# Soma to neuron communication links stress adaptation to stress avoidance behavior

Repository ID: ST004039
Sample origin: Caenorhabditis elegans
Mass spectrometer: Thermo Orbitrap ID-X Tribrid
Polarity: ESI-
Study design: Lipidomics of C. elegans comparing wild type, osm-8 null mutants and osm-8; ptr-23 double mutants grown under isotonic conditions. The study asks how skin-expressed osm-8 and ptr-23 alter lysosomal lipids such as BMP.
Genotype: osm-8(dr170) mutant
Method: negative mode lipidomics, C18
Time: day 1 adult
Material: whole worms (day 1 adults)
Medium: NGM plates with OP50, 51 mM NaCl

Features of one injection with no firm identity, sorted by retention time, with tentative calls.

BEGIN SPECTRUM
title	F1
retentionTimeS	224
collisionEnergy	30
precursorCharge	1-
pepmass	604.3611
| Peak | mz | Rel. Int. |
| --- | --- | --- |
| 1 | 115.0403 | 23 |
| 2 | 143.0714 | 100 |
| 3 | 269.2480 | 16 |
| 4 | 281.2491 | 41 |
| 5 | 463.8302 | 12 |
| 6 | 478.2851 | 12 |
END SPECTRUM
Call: Ranked ion formulas (unconfirmed): C30H55NO9P- (89% of fragment height). If right, neutral C30H56NO9P, [M-H]-. Under C30H55NO9P-: assigned ions: 281.2491 C18H33O2-, 269.2480 C17H33O2-, 143.0714 C7H11O3-, 115.0403 C5H7O3-.

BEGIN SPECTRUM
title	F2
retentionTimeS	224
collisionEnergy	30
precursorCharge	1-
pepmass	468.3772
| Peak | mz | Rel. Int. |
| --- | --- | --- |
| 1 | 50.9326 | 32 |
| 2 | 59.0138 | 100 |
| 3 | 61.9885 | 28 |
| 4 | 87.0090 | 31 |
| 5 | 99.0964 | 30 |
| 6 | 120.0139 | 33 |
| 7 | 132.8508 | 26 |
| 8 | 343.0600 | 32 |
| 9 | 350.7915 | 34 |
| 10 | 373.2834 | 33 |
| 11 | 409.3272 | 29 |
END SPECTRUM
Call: Best ion formula, uncertain: C28H51O5-. The selected precursor is its M+1 isotope peak. The spectrum may be mixed.

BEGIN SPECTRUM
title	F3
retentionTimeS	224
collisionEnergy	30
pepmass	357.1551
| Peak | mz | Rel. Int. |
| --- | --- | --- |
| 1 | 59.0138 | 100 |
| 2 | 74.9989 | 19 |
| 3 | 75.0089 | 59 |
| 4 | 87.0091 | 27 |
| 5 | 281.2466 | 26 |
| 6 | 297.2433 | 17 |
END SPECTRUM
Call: Best ion formula, uncertain: C17H25O8-. The spectrum may be mixed.
Peaks: m/z 59.0138 C2H3O2-; m/z 75.0089 C2H3O3-; m/z 87.0091 C3H3O3-

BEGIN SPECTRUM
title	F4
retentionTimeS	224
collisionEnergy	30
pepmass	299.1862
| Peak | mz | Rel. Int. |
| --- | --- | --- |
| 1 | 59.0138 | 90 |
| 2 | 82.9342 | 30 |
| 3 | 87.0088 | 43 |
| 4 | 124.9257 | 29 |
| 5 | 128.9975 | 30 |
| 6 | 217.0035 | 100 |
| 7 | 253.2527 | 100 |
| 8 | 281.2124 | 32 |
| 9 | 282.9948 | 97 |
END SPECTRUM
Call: Best ion formula, uncertain: C16H27O5-. This scan alone may not settle the call. The spectrum may be mixed.

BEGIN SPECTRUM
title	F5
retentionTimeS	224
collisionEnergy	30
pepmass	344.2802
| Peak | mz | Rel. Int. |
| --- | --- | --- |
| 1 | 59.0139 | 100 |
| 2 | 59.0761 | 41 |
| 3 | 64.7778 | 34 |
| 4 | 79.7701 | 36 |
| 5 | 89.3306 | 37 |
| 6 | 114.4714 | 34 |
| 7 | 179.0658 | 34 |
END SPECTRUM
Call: The ion is C19H38NO4-. Some main peaks are unassigned, so the spectrum may be mixed. The spectrum may be mixed.

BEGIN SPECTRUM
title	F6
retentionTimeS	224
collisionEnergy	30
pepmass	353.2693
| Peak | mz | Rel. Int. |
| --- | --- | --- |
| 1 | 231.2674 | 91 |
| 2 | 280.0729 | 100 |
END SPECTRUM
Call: Best ion formula, uncertain: C21H37O4-. This scan alone may not settle the call. The spectrum may be mixed.

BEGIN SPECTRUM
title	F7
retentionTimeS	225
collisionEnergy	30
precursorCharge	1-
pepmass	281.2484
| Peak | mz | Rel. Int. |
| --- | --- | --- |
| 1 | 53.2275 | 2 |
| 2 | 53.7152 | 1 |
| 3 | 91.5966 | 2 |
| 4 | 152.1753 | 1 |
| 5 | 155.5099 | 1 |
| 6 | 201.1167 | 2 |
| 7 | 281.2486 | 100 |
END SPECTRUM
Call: The ion is C18H33O2-. This scan alone may not settle the call.

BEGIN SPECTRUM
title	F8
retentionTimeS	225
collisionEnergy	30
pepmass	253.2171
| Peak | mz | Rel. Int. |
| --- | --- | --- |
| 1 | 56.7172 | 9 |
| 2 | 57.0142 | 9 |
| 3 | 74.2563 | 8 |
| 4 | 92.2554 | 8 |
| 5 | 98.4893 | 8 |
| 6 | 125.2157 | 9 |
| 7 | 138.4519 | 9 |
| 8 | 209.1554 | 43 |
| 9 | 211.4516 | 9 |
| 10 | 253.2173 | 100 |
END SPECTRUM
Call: The ion is C16H29O2-. This scan alone may not settle the call. The spectrum may be mixed.

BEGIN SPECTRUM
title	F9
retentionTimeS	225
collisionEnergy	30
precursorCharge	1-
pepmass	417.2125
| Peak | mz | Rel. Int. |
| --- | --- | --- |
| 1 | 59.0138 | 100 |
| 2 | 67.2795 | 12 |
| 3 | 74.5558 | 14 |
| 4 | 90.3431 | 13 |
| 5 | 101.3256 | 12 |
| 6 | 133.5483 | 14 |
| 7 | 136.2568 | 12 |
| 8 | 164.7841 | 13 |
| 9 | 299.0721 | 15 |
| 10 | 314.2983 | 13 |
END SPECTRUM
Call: Best ion formula, uncertain: C20H33O9-. Some main peaks are unassigned, so the spectrum may be mixed.

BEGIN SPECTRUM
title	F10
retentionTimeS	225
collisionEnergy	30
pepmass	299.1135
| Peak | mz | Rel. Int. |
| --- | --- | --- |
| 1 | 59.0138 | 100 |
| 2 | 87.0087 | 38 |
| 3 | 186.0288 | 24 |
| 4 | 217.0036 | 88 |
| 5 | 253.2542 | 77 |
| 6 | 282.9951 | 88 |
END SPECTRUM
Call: The ion is C14H19O7-. This scan alone may not settle the call. The spectrum may be mixed.

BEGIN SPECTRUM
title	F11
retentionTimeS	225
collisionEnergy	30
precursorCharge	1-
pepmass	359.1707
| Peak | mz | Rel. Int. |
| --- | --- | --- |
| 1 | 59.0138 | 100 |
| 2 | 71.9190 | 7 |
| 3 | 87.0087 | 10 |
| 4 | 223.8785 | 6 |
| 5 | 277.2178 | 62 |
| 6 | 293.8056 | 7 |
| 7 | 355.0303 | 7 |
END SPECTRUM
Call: The ion is C17H27O8-. This scan alone may not settle the call. The spectrum may be mixed.
Peaks: m/z 59.0138 C2H3O2-; m/z 87.0087 C3H3O3-

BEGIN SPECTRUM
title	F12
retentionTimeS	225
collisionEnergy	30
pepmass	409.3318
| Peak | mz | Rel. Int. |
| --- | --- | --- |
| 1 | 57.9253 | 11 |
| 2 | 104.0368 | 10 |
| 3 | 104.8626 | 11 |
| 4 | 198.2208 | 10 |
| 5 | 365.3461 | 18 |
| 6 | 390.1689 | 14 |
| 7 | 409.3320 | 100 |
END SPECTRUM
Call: The ion is C25H45O4-. This scan alone may not settle the call.

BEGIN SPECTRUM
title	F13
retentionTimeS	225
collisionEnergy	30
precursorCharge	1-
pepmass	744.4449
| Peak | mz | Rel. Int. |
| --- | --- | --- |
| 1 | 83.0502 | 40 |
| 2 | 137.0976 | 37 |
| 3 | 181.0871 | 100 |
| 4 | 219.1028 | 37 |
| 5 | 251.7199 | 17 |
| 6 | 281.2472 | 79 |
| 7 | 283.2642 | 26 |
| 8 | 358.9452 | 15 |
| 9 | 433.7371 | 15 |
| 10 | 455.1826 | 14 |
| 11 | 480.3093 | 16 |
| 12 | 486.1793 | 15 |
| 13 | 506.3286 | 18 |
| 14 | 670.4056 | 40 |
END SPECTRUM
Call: Best ion formula, uncertain: C38H67NO11P-.
Peaks: m/z 83.0502 C5H7O-; m/z 137.0976 C9H13O-; m/z 181.0871 C10H13O3-; m/z 219.1028 C13H15O3-; m/z 283.2642 C18H35O2-; m/z 480.3093 C23H47NO7P-

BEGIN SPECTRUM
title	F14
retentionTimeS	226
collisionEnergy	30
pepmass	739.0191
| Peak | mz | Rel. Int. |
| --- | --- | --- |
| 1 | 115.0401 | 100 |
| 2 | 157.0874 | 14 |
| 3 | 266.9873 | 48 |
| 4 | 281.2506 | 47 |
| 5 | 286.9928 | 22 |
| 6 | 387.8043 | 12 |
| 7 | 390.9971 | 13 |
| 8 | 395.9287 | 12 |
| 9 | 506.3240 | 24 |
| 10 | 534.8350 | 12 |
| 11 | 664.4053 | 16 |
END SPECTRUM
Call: Unknown. The spectrum may be mixed.

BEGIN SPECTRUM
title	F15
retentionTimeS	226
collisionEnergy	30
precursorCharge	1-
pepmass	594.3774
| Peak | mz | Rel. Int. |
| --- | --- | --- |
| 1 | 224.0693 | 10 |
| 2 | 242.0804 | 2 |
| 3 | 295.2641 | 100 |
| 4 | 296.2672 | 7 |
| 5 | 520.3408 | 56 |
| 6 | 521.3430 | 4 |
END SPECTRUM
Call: Tentatively the lipid LPC 19:1 (C27H54NO7P, [M+CH3COO]-).
Peaks: m/z 224.0693 C7H15NO5P-; m/z 295.2641 C19H35O2-; m/z 520.3408 C26H51NO7P-

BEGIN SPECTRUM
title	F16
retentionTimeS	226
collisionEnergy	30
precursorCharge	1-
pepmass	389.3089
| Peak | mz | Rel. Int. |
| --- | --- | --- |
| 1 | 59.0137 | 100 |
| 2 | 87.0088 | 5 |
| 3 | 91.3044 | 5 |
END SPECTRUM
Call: The ion is C21H42NO5-. The selected precursor is its M+1 isotope peak. The spectrum may be mixed.

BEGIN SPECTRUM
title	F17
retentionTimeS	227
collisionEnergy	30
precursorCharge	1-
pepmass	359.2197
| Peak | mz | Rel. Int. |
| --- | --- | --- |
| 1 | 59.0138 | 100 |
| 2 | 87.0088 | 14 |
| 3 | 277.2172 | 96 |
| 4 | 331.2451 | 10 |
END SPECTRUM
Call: Best ion formula, uncertain: C20H32NaO4-. This ion alone may not settle the call. The spectrum may be mixed.
Peaks: m/z 59.0138 C2H3O2-; m/z 87.0088 C3H3O3-; m/z 277.2172 C18H29O2-

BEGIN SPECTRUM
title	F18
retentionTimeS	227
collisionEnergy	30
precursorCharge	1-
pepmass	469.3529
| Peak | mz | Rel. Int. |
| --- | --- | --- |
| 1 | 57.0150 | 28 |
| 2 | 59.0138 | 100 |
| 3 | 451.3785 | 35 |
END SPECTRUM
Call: Best ion formula, uncertain: C27H49O6-. The spectrum may be mixed.
Peaks: m/z 59.0138 C2H3O2-

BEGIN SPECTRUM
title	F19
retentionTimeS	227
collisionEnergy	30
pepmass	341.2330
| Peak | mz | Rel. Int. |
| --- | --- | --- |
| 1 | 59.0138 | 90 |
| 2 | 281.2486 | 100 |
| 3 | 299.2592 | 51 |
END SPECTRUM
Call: Best ion formula, uncertain: C19H33O5-. This scan alone may not settle the call. The spectrum may be mixed.
Peaks: m/z 59.0138 C2H3O2-

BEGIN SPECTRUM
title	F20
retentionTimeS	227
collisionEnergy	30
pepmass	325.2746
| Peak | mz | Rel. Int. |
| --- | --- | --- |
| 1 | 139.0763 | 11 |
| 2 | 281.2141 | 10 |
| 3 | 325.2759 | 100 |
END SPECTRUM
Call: The ion is C20H37O3-. This scan alone may not settle the call. The spectrum may be mixed.
Peaks: m/z 139.0763 C8H11O2-; m/z 325.2759 C20H37O3- (precursor)

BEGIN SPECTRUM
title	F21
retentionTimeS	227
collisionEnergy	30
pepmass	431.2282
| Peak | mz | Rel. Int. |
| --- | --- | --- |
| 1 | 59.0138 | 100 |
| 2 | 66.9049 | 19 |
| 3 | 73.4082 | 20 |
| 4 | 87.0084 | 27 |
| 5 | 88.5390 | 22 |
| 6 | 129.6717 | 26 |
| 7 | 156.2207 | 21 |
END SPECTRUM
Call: Best ion formula, uncertain: C21H35O9-. The spectrum may be mixed.
Peaks: m/z 59.0138 C2H3O2-; m/z 87.0084 C3H3O3-

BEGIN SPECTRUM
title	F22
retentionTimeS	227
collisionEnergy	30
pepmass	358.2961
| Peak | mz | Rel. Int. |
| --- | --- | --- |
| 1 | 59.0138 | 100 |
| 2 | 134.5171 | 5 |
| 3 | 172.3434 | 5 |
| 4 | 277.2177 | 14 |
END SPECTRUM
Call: The ion is C20H40NO4-.
Peaks: m/z 59.0138 C2H3O2-; m/z 277.2177 C18H29O2-

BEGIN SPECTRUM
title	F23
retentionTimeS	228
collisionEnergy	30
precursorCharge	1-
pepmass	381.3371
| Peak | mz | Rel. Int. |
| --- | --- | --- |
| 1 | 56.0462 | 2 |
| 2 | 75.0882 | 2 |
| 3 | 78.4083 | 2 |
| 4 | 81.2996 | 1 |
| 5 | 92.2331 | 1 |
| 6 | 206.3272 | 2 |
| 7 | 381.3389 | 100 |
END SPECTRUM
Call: The ion is C24H45O3-. This scan alone may not settle the call.

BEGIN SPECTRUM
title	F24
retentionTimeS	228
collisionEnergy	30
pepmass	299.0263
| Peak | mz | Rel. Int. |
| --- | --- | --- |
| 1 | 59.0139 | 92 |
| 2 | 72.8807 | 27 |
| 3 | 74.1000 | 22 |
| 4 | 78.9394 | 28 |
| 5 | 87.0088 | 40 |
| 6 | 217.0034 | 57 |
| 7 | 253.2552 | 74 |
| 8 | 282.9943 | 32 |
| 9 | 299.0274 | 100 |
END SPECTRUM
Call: Not annotated. The spectrum may be mixed.

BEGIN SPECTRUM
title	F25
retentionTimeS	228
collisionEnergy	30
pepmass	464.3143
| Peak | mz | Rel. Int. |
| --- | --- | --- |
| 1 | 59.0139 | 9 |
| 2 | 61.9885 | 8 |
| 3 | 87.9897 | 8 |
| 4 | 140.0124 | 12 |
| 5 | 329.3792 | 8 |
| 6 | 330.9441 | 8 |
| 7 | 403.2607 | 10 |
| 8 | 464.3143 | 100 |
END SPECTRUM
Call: Best ion formula, uncertain: C23H47NO6P-. Class: Glycerophospholipids.
Peaks: m/z 59.0139 C2H3O2-; m/z 140.0124 C2H7NO4P-; m/z 403.2607 C21H40O5P-; m/z 464.3143 C23H47NO6P- (precursor)
